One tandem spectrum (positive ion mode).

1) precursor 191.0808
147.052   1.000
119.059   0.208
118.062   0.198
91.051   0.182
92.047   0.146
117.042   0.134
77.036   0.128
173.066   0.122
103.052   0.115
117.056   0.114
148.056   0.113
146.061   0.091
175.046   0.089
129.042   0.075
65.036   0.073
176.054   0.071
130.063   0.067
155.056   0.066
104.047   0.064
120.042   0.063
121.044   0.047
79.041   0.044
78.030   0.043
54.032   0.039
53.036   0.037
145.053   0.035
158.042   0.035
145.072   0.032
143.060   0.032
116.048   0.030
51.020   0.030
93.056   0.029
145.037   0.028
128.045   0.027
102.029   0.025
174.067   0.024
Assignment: C10H11N2O2+; most likely C10H10N2O2 as [M+H]+. No structure assigned. Much of the strong signal is not assigned to this ion. It comes off at 0.4 min.

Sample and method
Source: Antarctic bacteria
Acquired on: Agilent QTOF
Treatment: sodium nitroprusside (SNP)
Medium: YES
Project: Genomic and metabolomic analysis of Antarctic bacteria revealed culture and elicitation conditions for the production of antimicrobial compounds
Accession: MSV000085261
